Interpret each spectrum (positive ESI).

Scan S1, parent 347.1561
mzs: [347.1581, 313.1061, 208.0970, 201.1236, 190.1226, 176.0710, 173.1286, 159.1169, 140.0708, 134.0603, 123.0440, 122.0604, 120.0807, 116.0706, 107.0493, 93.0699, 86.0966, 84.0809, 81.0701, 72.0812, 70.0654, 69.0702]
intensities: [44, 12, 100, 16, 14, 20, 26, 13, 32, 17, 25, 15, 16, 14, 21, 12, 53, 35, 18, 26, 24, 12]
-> Fragments with one fitting formula: 86.0966 C5H12N+, 84.0809 C5H10N+, 72.0812 C4H10N+. Formula candidates: C13H23N4O7+, score 0.09. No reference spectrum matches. Retention 145 s.

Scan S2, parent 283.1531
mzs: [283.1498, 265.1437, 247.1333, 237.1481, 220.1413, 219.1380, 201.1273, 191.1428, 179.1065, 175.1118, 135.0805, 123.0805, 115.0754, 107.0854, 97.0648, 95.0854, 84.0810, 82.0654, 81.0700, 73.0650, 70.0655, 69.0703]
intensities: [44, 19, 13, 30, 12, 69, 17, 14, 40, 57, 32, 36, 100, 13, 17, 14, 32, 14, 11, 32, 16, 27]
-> Precursor loses H2O to 265.1437, 2 H2O to 247.1333, CH2O2 to 237.1481, CH2O2 + H2O to 219.1380. Fragments with one fitting formula: 84.0810 C5H10N+, 73.0650 C4H9O+, 69.0703 C5H9+. No formula scored well. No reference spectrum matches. Retention 146 s.

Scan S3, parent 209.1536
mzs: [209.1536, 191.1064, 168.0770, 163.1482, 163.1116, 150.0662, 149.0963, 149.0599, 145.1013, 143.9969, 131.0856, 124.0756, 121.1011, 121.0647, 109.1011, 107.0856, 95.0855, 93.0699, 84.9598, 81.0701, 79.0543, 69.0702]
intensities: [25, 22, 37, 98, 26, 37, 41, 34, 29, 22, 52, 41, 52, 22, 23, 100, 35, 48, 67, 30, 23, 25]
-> Precursor loses CH2O2 to 163.1482, C2H6O to 163.1116. Fragments with one fitting formula: 163.1482 C12H19+, 107.0856 C8H11+, 93.0699 C7H9+. No formula scored well. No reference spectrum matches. Retention 147 s.

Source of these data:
Organism or sample type: Mus musculus
Mass spectrometer: Q Exactive
Study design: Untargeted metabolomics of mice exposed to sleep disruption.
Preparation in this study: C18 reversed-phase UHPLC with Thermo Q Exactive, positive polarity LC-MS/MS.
Strain: C57BL/6N
Treatment: sleep disruption (group not specified)
Method: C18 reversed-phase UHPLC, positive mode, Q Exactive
Dataset: ONR MouseStudy
Keywords: Sleep disruption
